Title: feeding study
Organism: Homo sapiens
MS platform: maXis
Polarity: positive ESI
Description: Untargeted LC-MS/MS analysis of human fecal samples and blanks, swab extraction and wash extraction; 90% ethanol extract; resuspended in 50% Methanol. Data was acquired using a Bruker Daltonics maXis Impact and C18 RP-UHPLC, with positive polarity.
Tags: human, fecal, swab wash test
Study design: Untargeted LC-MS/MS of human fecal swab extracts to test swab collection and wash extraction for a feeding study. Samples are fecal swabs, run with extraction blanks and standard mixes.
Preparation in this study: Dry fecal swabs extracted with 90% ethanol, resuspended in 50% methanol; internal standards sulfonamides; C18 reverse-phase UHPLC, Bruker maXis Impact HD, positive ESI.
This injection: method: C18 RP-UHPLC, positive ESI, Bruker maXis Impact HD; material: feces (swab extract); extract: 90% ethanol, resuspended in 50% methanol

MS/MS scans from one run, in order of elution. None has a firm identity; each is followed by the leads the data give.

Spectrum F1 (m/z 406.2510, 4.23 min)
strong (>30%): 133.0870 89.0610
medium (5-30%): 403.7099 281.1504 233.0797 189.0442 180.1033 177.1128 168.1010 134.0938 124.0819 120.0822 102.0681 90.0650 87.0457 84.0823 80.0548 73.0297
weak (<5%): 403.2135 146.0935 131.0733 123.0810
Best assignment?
Small ions: 89.0610 C4H9O2+, 87.0457 C4H7O2+, 84.0823 C5H10N+, 73.0297 C3H5O2+. Possible markers: 89.0610 (polyethylene glycol unit). Formula: undetermined. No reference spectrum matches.

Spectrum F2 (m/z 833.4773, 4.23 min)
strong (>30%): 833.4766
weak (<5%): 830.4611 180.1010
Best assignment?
[M+Na]+ of C36H74O19; best candidate, uncertain: OCCOCCOCCOCCOCCOCCOCCOCCOCCOCCOCCOCCOCCOCCOCCOCCOCCOCCO. This ion alone may not settle the call.

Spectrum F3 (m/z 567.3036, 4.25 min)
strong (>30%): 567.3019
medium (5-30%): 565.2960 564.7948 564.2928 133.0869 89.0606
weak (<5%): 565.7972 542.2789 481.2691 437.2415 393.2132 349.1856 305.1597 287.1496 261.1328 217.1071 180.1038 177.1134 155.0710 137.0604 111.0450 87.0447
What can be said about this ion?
Small ions: 89.0606 C4H9O2+, 87.0447 C4H7O2+. Possible markers: 89.0606 (polyethylene glycol unit). Formula: undetermined. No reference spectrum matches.

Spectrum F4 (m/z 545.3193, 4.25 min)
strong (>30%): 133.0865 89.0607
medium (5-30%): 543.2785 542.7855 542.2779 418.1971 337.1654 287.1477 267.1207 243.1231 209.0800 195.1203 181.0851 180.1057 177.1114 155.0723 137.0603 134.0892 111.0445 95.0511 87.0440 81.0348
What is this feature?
Small ions: 89.0607 C4H9O2+, 87.0440 C4H7O2+. Possible markers: 89.0607 (polyethylene glycol unit). Formula: undetermined. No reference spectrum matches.

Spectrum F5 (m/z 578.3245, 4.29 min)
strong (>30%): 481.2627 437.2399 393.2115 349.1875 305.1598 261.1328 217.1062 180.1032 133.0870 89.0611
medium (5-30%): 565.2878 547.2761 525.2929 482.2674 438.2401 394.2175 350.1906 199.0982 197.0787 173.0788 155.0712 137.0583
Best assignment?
Small ions: 89.0611 C4H9O2+. Possible markers: 89.0611 (polyethylene glycol unit). Formula: undetermined. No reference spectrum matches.

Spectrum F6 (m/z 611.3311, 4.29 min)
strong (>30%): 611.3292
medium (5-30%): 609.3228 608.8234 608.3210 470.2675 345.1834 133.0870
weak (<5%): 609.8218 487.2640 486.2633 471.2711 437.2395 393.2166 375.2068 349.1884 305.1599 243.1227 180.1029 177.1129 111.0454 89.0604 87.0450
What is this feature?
Small ions: 89.0604 C4H9O2+, 87.0450 C4H7O2+. Possible markers: 89.0604 (polyethylene glycol unit). Formula: undetermined. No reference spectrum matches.

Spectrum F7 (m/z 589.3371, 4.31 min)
strong (>30%): 586.8098 586.3060 177.1132 133.0872 89.0607
medium (5-30%): 587.3103 349.1849 331.1785 287.1503 283.1770 243.1245 199.0979 195.1242 180.1016 [C10H14NO2+] 175.0977 155.0709 [C8H11O3+] 137.0610 131.0710 [C6H11O3+] 113.0602 [C6H9O2+] 111.0453 [C6H7O2+] 95.0501 [C6H7O+] 87.0454 [C4H7O2+]
What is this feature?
Ion formula probably C29H45N6O7+. The call may need more than this one scan.

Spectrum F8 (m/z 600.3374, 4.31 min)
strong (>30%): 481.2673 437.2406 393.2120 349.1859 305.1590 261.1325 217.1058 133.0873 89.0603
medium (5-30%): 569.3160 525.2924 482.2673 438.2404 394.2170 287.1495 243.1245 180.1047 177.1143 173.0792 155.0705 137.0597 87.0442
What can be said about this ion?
Small ions: 89.0603 C4H9O2+, 87.0442 C4H7O2+. Possible markers: 89.0603 (polyethylene glycol unit). Ranked ion formulas (unconfirmed): C30H50NO11+, score 0.30. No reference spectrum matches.

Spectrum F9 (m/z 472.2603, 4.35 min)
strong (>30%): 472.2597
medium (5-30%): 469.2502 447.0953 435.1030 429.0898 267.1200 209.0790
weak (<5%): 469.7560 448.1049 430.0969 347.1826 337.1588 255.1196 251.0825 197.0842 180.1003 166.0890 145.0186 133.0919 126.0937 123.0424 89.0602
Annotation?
Small ions: 89.0602 C4H9O2+. Possible markers: 89.0602 (polyethylene glycol unit). Formula: undetermined. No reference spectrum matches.

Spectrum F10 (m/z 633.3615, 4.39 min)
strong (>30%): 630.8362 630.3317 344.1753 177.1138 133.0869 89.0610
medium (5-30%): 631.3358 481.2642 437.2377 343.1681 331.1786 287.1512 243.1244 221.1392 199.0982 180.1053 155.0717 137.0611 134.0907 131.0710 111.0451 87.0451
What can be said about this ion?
Small ions: 89.0610 C4H9O2+, 87.0451 C4H7O2+. Possible markers: 89.0610 (polyethylene glycol unit). Formula: undetermined. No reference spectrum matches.

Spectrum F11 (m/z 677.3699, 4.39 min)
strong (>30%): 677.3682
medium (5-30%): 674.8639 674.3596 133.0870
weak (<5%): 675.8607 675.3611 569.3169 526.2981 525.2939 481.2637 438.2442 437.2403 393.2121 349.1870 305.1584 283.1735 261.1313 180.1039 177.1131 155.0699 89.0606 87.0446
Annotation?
Small ions: 89.0606 C4H9O2+, 87.0446 C4H7O2+. Possible markers: 89.0606 (polyethylene glycol unit). Formula: undetermined. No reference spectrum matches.

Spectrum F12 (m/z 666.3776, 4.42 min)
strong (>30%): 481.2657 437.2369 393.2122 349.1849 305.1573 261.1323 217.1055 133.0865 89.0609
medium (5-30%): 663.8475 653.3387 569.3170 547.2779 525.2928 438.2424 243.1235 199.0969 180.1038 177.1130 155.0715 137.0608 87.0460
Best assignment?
Small ions: 89.0609 C4H9O2+. Possible markers: 89.0609 (polyethylene glycol unit). Ranked ion formulas (unconfirmed): C35H57NO9P+, score 0.10. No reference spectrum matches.

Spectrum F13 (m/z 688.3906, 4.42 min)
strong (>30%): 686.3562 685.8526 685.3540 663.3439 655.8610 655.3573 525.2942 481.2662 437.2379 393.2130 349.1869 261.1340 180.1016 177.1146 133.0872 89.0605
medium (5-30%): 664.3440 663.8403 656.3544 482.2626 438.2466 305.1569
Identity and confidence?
Small ions: 89.0605 C4H9O2+. Possible markers: 89.0605 (polyethylene glycol unit). Formula: undetermined. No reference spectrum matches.

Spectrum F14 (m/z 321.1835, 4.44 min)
strong (>30%): 178.0874 [C10H12NO2+] 168.1032 [C9H14NO2+] 150.0925 [C9H12NO+] 136.0767 [C8H10NO+] 108.0817 [C7H10N+]
medium (5-30%): 275.1791 261.1610 [C15H21N2O2+ (loss of C2H4O2)] 233.1669 [C14H21N2O+ (loss of C3H4O3)] 196.0981 [C10H14NO3+] 169.1066 151.0950 137.0799 134.0982 [C9H12N+] 126.0928 [C7H12NO+] 83.0868 [C6H11+]
weak (<5%): 303.1708 285.1600 179.0891 122.0974 109.0854
What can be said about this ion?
C17H25N2O4+; most likely C17H24N2O4 as [M+H]+. No structure assigned. This scan alone may not settle the call.

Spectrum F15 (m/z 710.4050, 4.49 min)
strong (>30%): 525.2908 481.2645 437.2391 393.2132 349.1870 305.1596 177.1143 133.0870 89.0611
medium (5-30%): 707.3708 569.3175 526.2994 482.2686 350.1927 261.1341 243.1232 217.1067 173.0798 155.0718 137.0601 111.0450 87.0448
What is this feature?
Small ions: 89.0611 C4H9O2+, 87.0448 C4H7O2+. Possible markers: 89.0611 (polyethylene glycol unit). Formula: undetermined. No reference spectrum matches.

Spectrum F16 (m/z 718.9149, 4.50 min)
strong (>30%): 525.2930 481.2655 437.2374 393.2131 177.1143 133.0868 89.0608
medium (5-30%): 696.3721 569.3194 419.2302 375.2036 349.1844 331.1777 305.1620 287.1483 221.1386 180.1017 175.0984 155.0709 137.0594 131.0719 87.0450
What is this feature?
Small ions: 89.0608 C4H9O2+, 87.0450 C4H7O2+. Possible markers: 89.0608 (polyethylene glycol unit). Formula: undetermined. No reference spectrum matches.

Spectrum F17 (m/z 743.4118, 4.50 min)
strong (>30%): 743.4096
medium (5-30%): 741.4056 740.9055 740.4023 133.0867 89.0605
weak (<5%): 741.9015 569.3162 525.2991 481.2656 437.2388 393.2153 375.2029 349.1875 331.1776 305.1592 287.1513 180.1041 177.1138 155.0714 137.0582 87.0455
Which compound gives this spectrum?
Small ions: 89.0605 C4H9O2+, 87.0455 C4H7O2+. Possible markers: 89.0605 (polyethylene glycol unit). Formula: undetermined. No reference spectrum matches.

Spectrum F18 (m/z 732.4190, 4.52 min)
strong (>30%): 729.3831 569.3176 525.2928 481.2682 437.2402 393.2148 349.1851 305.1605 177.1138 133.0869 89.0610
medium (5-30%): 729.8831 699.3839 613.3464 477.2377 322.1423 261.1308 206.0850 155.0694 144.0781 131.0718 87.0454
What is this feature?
Small ions: 89.0610 C4H9O2+, 87.0454 C4H7O2+. Possible markers: 89.0610 (polyethylene glycol unit). Ranked ion formulas (unconfirmed): C33H66NO14S+, score 0.08. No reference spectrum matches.

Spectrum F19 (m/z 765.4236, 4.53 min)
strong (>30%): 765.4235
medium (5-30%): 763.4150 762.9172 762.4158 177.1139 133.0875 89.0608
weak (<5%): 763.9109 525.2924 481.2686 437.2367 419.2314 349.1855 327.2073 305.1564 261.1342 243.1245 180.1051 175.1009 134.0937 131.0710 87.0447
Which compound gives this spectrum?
Small ions: 89.0608 C4H9O2+, 87.0447 C4H7O2+. Possible markers: 89.0608 (polyethylene glycol unit). Formula: undetermined. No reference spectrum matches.

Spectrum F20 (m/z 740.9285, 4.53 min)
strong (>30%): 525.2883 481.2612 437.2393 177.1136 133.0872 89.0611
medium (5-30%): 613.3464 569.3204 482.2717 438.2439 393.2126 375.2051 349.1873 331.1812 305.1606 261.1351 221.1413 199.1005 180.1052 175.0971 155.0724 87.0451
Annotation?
Small ions: 89.0611 C4H9O2+, 87.0451 C4H7O2+. Possible markers: 89.0611 (polyethylene glycol unit). Formula: undetermined. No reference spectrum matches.

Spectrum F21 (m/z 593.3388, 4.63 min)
strong (>30%): 593.3389 [C33H45N4O6+ precursor] 344.1762 [C22H22N3O+] 343.1693
medium (5-30%): 591.3238 469.2596 [C28H37O6+] 468.2533 345.1806
weak (<5%): 470.2636
What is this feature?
C33H45N4O6+; most likely C33H44N4O6 as [M+H]+. No structure assigned.
Structure candidates for C33H44N4O6 [M+H]+, most likely first: CCC1=C(C)C(=O)NC1CC1=NC(=Cc2[nH]c(CC3NC(=O)C(CC)C3C)c(C)c2CCC(=O)O)C(CCC(=O)O)=C1C (in silico) 0.12 | CCC=C(C)C(Cc1[nH]c(C=C2N=C(CC3NC(=O)C(C)=C3CC)C(C)=C2CCC(=O)O)c(CCC(=O)O)c1C)NC=O 0.04 | something else 0.84

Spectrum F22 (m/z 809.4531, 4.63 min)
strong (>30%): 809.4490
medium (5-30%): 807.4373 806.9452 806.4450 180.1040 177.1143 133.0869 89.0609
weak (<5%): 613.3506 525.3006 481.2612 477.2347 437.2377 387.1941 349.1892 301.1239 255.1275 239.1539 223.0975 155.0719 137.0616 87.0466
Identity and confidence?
Small ions: 89.0609 C4H9O2+. Possible markers: 89.0609 (polyethylene glycol unit). Formula: undetermined. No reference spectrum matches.
